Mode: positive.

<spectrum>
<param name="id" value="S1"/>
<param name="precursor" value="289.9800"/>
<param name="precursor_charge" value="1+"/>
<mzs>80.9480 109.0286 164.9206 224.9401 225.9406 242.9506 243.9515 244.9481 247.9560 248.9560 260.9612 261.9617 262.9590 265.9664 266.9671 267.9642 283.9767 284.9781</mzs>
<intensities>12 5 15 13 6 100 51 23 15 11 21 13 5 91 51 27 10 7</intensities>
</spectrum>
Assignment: Reads as inorganic or metal-containing ion. RT 0.2 min.

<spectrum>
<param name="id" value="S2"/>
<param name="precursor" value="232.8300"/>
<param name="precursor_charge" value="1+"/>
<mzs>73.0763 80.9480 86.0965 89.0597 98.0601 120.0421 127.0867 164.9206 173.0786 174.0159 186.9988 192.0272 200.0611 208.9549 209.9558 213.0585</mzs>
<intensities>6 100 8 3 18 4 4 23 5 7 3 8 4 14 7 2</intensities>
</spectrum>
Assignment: Formula: undetermined. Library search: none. RT 0.4 min.

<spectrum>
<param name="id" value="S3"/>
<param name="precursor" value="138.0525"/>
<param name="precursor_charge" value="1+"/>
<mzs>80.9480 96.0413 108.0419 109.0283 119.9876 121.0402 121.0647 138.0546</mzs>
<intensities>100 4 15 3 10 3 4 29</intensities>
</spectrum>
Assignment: The ion is C5H9NNaO2+. Another ion of the same compound would help confirm this. Some main peaks are unassigned, so the spectrum may be mixed. RT 0.4 min.

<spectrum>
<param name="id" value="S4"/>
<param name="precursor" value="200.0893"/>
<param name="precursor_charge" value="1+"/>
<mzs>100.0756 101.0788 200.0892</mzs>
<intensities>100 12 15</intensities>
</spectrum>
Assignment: Tentative composition C7H15NNaO4+. Another ion of the same compound would help confirm this. RT 0.5 min.
Fragment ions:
100.0756 C5H10NO+
200.0892 precursor

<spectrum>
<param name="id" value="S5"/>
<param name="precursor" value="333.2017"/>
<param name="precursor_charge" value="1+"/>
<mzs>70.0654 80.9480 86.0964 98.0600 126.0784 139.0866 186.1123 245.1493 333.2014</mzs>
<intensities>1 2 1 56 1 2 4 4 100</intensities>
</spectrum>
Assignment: Tentative composition C15H29N2O6+. RT 0.5 min.
Fragment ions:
98.0600 C5H8NO+
139.0866 C7H11N2O+
186.1123 C9H16NO3+
245.1493 C11H21N2O4+ (loss of C4H8O2)
333.2014 precursor

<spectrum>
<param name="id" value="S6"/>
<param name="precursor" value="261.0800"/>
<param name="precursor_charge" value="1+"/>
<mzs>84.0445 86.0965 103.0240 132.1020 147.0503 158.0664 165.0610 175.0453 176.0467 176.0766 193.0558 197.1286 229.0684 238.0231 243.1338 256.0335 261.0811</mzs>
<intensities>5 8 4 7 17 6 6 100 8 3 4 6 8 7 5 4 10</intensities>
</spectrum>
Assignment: Ranked ion formulas (unconfirmed): C12H13N4OS+ 0.12. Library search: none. RT 0.6 min.

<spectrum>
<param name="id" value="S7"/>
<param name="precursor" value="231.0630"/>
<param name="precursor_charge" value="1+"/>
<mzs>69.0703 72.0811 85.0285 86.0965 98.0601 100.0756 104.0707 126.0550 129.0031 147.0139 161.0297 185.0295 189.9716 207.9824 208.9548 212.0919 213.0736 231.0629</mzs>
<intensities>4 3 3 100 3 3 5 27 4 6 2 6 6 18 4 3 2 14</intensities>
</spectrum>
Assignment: Fragments with one fitting formula: 126.0550 C6H8NO2+, 104.0707 C4H10NO2+, 86.0965 C5H12N+. Formula: undetermined. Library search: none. RT 0.7 min.

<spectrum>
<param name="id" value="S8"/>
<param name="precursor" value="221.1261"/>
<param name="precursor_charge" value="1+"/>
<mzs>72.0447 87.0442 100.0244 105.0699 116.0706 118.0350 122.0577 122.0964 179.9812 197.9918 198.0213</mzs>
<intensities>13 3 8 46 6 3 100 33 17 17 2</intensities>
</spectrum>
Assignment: Tentative composition C10H18N2NaO2+. Another ion of the same compound would help confirm this. RT 0.7 min.
Fragment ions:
72.0447 C3H6NO+
105.0699 C8H9+
116.0706 C5H10NO2+
122.0577 C5H9NNaO+ (loss of C5H9NO)
122.0964 C8H12N+ (loss of C2H6NNaO2)

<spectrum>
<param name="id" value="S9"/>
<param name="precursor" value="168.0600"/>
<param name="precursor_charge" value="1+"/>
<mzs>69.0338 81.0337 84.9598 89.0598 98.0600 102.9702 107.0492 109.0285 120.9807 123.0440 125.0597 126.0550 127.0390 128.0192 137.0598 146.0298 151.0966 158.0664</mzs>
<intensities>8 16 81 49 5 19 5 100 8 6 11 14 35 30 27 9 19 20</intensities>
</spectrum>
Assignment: Fragments with one fitting formula: 107.0492 C7H7O+. Formula: undetermined. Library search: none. RT 0.7 min.

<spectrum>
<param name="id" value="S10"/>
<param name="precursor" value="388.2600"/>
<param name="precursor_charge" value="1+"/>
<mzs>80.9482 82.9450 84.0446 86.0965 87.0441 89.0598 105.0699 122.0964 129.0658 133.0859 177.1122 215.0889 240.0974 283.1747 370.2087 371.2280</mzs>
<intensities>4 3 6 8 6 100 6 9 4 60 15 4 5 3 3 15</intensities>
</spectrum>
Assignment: Fragments with one fitting formula: 122.0964 C8H12N+, 105.0699 C8H9+, 89.0598 C4H9O2+, 87.0441 C4H7O2+, 86.0965 C5H12N+, 84.0446 C4H6NO+. Ranked ion formulas (unconfirmed): C20H39NO4P+ 0.17. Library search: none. RT 0.7 min.

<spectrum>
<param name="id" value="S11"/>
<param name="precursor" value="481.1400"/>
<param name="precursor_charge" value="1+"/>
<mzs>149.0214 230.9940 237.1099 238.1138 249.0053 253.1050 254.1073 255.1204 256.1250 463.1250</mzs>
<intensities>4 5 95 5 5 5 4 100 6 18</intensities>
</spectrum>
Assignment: Ranked ion formulas (unconfirmed): C23H26N2NaO6S+ 0.12. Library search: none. RT 1.1 min.

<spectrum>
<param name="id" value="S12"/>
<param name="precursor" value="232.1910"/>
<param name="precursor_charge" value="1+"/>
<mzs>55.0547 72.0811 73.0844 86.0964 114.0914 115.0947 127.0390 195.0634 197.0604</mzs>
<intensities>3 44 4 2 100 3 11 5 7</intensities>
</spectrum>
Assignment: C12H26NO3+; most likely C12H25NO3 as [M+H]+. No structure assigned. RT 1.1 min.
Fragment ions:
72.0811 C4H10N+
114.0914 C6H12NO+

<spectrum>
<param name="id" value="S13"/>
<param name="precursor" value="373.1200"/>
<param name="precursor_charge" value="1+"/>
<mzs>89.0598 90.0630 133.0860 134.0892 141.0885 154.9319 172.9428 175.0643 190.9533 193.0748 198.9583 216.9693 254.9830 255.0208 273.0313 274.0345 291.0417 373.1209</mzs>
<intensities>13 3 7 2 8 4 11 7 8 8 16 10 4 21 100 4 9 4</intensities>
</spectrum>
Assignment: Fragments with one fitting formula: 89.0598 C4H9O2+. Formula: undetermined. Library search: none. RT 1.1 min.

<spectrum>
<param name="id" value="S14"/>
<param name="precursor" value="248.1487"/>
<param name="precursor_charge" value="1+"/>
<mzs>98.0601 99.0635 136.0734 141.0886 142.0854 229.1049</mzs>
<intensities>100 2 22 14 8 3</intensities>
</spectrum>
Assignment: C11H22NO5+; most likely C11H21NO5 as [M+H]+. No structure assigned. RT 1.1 min.
Fragment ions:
98.0601 C5H8NO+
142.0854 C7H12NO2+

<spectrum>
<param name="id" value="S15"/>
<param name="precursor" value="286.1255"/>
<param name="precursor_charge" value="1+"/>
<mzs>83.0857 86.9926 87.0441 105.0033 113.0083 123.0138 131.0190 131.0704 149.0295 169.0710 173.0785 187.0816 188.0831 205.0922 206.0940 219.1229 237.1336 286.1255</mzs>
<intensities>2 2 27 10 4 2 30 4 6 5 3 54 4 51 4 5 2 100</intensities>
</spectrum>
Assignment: Tentative composition C11H21NNaO6+. Another ion of the same compound would help confirm this. RT 1.1 min.
Fragment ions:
83.0857 C6H11+
87.0441 C4H7O2+
113.0083 CH5O6+
131.0704 C6H11O3+
169.0710 C5H13O6+
173.0785 C6H14NaO4+
219.1229 C10H19O5+ (loss of CH2NNaO)
286.1255 precursor

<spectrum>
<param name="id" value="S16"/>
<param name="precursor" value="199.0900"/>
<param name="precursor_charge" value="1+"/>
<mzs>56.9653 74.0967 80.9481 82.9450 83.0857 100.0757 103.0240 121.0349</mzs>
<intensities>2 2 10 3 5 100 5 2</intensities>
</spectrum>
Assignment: Fragments with one fitting formula: 100.0757 C5H10NO+. Ranked ion formulas (unconfirmed): C9H15N2OS+ 0.18. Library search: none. RT 1.2 min.

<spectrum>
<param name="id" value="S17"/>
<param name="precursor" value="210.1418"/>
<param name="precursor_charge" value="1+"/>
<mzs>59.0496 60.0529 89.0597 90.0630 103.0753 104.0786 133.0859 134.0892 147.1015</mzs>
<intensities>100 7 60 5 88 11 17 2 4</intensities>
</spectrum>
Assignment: [M+H]+ of C9H20O5, probably COCCOCCOCCOCCO. The selected precursor is its M+1 isotope peak. RT 1.3 min.

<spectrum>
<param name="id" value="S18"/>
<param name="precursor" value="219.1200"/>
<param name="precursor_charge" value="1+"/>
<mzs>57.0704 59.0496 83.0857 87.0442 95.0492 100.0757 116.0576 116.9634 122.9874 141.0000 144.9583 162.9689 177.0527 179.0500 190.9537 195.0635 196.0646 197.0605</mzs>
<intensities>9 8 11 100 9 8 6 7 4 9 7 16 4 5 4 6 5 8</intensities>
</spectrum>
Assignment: Fragments with one fitting formula: 83.0857 C6H11+, 57.0704 C4H9+. Formula: undetermined. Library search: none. RT 1.3 min.

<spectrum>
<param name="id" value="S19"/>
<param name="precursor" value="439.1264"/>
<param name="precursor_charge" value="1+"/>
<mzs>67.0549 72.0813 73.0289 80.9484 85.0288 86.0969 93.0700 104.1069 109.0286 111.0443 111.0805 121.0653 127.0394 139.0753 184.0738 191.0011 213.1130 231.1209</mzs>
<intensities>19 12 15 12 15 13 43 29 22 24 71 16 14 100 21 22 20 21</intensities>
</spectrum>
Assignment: Fragments with one fitting formula: 127.0394 C6H7O3+, 121.0653 C8H9O+, 111.0805 C7H11O+, 111.0443 C6H7O2+, 109.0286 C6H5O2+, 104.1069 C5H14NO+, 93.0700 C7H9+, 86.0969 C5H12N+, 85.0288 C4H5O2+, 73.0289 C3H5O2+, 72.0813 C4H10N+, 67.0549 C5H7+. Formula: undetermined. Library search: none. RT 1.3 min.

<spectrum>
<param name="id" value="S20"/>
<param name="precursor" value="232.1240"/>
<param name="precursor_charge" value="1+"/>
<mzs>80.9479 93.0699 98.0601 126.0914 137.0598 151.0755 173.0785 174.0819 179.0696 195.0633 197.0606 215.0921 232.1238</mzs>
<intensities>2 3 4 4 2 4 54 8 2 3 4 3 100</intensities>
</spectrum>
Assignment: Formula: undetermined. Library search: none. RT 1.5 min.

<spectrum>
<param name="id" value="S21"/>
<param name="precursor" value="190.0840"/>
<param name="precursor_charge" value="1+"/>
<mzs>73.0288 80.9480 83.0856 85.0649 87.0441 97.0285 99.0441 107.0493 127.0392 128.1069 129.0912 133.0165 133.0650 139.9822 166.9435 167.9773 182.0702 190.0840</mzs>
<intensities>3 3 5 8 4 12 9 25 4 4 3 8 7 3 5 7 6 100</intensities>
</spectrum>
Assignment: Fragments with one fitting formula: 129.0912 C7H13O2+, 107.0493 C7H7O+, 99.0441 C5H7O2+, 97.0285 C5H5O2+, 87.0441 C4H7O2+, 85.0649 C5H9O+, 83.0856 C6H11+, 73.0288 C3H5O2+. Formula: undetermined. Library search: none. RT 1.6 min.

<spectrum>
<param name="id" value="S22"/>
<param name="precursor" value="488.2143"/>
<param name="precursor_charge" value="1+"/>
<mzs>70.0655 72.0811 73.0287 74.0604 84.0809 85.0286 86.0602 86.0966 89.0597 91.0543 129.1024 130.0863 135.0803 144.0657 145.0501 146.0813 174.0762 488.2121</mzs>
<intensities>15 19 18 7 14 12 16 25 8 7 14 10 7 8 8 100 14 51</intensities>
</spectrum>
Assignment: Tentative composition C23H30N5O7+. A better scan would help confirm this. RT 1.6 min.
Fragment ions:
70.0655 C4H8N+
72.0811 C4H10N+
73.0287 C3H5O2+
74.0604 C3H8NO+
84.0809 C5H10N+
85.0286 C4H5O2+
86.0602 C4H8NO+
86.0966 C5H12N+
89.0597 C4H9O2+
91.0543 C7H7+
129.1024 C6H13N2O+
130.0863 C6H12NO2+
135.0803 C9H11O+
144.0657 C6H10NO3+
146.0813 C6H12NO3+
174.0762 C7H12NO4+
488.2121 precursor
Ranked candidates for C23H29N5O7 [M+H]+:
CC(NC(=O)C1CCCN1C(=O)C(CC(=O)O)NC(=O)C(N)Cc1c[nH]c2ccccc12)C(=O)O (in silico) 0.08
CC(NC(=O)C1CCCN1C(=O)C(Cc1c[nH]c2ccccc12)NC(=O)C(N)CC(=O)O)C(=O)O (in silico) 0.04
something else 0.88

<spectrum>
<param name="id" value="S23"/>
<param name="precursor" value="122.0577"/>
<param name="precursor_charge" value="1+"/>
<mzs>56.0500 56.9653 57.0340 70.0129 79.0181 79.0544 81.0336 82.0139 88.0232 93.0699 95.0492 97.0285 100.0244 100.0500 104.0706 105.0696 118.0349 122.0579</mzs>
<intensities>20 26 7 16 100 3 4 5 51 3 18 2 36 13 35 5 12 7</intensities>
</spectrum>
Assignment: Fragments with one fitting formula: 57.0340 C3H5O+, 56.0500 C3H6N+. Formula: undetermined. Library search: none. RT 1.6 min.

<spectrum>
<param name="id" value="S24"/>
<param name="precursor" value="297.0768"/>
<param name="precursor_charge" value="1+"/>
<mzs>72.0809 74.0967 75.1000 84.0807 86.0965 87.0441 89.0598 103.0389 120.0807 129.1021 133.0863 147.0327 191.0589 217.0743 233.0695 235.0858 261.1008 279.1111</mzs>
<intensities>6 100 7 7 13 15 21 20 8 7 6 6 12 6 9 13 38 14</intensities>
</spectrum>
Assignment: Neutral losses: HCl to 261.1008. Fragments with one fitting formula: 120.0807 C8H10N+, 103.0389 C4H7O3+, 89.0598 C4H9O2+, 87.0441 C4H7O2+, 86.0965 C5H12N+, 84.0807 C5H10N+, 74.0967 C4H12N+, 72.0809 C4H10N+. Formula: undetermined. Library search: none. RT 1.8 min.

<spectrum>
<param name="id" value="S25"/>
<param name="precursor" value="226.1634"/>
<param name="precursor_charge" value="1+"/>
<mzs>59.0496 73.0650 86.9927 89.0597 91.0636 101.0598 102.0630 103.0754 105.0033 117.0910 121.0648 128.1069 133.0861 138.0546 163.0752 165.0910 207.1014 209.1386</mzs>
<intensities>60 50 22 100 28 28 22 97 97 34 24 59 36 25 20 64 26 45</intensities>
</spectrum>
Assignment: Formula: undetermined. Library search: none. RT 1.8 min.

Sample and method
Source given for the study: environmental samples
MS platform: Q Exactive
Preparation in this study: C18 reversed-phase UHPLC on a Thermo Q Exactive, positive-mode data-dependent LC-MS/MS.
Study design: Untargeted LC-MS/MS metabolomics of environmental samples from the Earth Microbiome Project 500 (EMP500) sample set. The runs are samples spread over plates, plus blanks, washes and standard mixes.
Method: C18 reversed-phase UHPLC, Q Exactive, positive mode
Project: EMP 500 Metabolomics
Tags: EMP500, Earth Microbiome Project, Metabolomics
